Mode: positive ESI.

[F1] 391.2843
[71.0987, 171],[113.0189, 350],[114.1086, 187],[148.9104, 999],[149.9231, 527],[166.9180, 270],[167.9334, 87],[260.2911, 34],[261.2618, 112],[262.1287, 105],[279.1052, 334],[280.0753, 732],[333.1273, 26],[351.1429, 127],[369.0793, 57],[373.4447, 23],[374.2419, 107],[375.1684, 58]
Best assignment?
Tentative composition C24H39O4+. This scan alone may not settle the call. Some main peaks are unassigned, so the spectrum may be mixed. RT = 692 s

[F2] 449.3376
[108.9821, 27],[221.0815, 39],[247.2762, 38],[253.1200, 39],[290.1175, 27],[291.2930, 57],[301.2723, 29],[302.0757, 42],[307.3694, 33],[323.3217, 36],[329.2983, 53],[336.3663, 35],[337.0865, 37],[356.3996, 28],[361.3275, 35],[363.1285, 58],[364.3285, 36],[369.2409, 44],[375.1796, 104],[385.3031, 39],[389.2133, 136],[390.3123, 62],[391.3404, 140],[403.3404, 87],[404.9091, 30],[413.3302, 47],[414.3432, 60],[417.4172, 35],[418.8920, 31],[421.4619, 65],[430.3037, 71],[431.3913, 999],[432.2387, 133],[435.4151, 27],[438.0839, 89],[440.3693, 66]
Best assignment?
Tentative composition C26H45N2O4+. This scan alone may not settle the call. Some main peaks are unassigned, so the spectrum may be mixed. RT = 695 s

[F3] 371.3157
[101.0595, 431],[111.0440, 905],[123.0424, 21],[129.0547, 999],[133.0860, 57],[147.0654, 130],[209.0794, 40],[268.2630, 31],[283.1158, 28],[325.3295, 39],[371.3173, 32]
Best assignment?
[M+H]+ of C22H42O4; best candidate, uncertain: Di(2-ethylhexyl) adipate, CCCCC(CC)COC(=O)CCCCC(=O)OCC(CC)CCCC. Likely class: Fatty Acyls. RT = 695 s.
Possible structures for C22H42O4 [M+H]+ (probability): Di(2-ethylhexyl) adipate, CCCCC(CC)COC(=O)CCCCC(=O)OCC(CC)CCCC 67%; Dioctyl adipate, CCCCCCCCOC(=O)CCCCC(=O)OCCCCCCCC 11%; not listed 22%
Peak formulas, by exact mass: 371.3173: C22H43O4+ (precursor); 147.0654: C6H11O4+; 129.0547: C6H9O3+; 111.0440: C6H7O2+; 101.0595: C5H9O2+

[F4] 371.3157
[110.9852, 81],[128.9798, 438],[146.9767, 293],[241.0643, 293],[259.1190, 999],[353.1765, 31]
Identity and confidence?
Ion formula C22H43O4+; adduct and structure open. This scan alone may not settle the call. Some main peaks are unassigned, so the spectrum may be mixed. RT = 696 s

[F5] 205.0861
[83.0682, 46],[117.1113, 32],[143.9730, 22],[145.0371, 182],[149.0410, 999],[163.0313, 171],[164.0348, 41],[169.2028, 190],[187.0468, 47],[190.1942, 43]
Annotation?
Tentative composition C12H13O3+. This scan alone may not settle the call. Some main peaks are unassigned, so the spectrum may be mixed. RT = 698 s

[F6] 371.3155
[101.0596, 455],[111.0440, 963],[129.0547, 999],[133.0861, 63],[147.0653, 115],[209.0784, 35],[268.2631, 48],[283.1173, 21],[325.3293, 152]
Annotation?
[M+H]+ of C22H42O4; best candidate, uncertain: Di(2-ethylhexyl) adipate, CCCCC(CC)COC(=O)CCCCC(=O)OCC(CC)CCCC. Likely class: Fatty Acyls. RT = 709 s.
Possible structures for C22H42O4 [M+H]+ (probability): Di(2-ethylhexyl) adipate, CCCCC(CC)COC(=O)CCCCC(=O)OCC(CC)CCCC 66%; Dioctyl adipate, CCCCCCCCOC(=O)CCCCC(=O)OCCCCCCCC 11%; not listed 23%
Peak formulas, by exact mass: 147.0653: C6H11O4+; 129.0547: C6H9O3+; 111.0440: C6H7O2+; 101.0596: C5H9O2+

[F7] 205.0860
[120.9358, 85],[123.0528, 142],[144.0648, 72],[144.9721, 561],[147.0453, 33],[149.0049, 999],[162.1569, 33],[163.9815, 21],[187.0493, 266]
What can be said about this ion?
Tentative composition C12H13O3+. This scan alone may not settle the call. Some main peaks are unassigned, so the spectrum may be mixed. RT = 716 s

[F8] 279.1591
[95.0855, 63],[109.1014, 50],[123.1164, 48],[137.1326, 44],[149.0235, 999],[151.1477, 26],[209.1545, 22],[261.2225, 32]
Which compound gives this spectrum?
Tentatively Dibutyl phthalate, CCCCOC(=O)c1ccccc1C(=O)OCCCC or a related isomer (C16H22O4, [M+H]+). Likely class: Benzene and substituted derivatives. RT = 717 s.
Possible structures for C16H22O4 [M+H]+ (probability): Dibutyl phthalate, CCCCOC(=O)c1ccccc1C(=O)OCCCC 51%; Diisobutyl phthalate, CC(C)COC(=O)c1ccccc1C(=O)OCC(C)C 7%; MEHP, CCCCC(CC)COC(=O)c1ccccc1C(=O)O 5%; not listed 37%
Peak formulas, by exact mass: 149.0235: C8H5O3+; 137.1326: C10H17+; 123.1164: C9H15+; 109.1014: C8H13+; 95.0855: C7H11+

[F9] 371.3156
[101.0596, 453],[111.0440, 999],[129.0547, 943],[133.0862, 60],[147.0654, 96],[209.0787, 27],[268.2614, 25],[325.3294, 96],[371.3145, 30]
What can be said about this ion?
[M+H]+ of C22H42O4; best candidate, uncertain: Di(2-ethylhexyl) adipate, CCCCC(CC)COC(=O)CCCCC(=O)OCC(CC)CCCC. Likely class: Fatty Acyls. RT = 719 s.
Possible structures for C22H42O4 [M+H]+ (probability): Di(2-ethylhexyl) adipate, CCCCC(CC)COC(=O)CCCCC(=O)OCC(CC)CCCC 67%; Dioctyl adipate, CCCCCCCCOC(=O)CCCCC(=O)OCCCCCCCC 11%; not listed 22%
Peak formulas, by exact mass: 371.3145: C22H43O4+ (precursor); 147.0654: C6H11O4+; 129.0547: C6H9O3+; 111.0440: C6H7O2+; 101.0596: C5H9O2+

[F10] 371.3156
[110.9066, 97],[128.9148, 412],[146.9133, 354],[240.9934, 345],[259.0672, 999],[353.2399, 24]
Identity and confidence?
Ion formula C22H43O4+; adduct and structure open. This scan alone may not settle the call. Some main peaks are unassigned, so the spectrum may be mixed. RT = 720 s

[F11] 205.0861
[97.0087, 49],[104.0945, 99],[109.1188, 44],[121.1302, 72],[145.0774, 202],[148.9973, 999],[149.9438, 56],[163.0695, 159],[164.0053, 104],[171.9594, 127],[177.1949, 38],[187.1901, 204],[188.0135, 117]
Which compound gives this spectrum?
Tentative composition C12H13O3+. This scan alone may not settle the call. Some main peaks are unassigned, so the spectrum may be mixed. RT = 725 s

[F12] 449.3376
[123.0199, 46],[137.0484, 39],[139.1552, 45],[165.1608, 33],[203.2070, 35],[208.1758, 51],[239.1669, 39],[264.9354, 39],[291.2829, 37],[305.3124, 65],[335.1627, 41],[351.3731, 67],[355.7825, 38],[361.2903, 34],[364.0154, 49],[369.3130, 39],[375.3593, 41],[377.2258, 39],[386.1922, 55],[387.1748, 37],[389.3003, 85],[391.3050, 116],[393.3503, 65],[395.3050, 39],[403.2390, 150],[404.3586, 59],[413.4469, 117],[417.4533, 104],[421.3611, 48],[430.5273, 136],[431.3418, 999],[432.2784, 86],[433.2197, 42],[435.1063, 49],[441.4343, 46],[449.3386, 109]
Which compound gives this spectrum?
Tentative composition C26H45N2O4+. This scan alone may not settle the call. Some main peaks are unassigned, so the spectrum may be mixed. RT = 727 s

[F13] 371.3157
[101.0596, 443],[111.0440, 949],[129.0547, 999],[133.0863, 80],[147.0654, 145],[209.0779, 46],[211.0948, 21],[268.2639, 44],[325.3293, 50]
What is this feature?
[M+H]+ of C22H42O4; best candidate, uncertain: Di(2-ethylhexyl) adipate, CCCCC(CC)COC(=O)CCCCC(=O)OCC(CC)CCCC. Likely class: Fatty Acyls. RT = 730 s.
Possible structures for C22H42O4 [M+H]+ (probability): Di(2-ethylhexyl) adipate, CCCCC(CC)COC(=O)CCCCC(=O)OCC(CC)CCCC 66%; Dioctyl adipate, CCCCCCCCOC(=O)CCCCC(=O)OCCCCCCCC 11%; not listed 23%
Peak formulas, by exact mass: 147.0654: C6H11O4+; 129.0547: C6H9O3+; 111.0440: C6H7O2+; 101.0596: C5H9O2+

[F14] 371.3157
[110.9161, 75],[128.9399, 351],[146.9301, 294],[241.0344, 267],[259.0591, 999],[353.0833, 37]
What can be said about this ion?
Ion formula C22H43O4+; adduct and structure open. This scan alone may not settle the call. Some main peaks are unassigned, so the spectrum may be mixed. RT = 731 s

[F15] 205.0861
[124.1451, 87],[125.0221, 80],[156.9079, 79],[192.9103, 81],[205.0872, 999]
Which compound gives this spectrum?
Tentative composition C12H13O3+. This scan alone may not settle the call. RT = 735 s

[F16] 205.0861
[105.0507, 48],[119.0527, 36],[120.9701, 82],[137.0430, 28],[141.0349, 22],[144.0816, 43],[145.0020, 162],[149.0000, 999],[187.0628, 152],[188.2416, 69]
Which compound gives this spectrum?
Tentative composition C12H13O3+. This scan alone may not settle the call. Some main peaks are unassigned, so the spectrum may be mixed. RT = 736 s

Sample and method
Sample origin: Homo sapiens
Mass spectrometer: LTQ Velos ETD
Preparation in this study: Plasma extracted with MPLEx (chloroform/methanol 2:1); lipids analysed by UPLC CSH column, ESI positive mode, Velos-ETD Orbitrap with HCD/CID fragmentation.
Material: blood plasma
Clinical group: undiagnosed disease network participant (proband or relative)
Method: LC-MS/MS lipidomics, positive mode
Dataset: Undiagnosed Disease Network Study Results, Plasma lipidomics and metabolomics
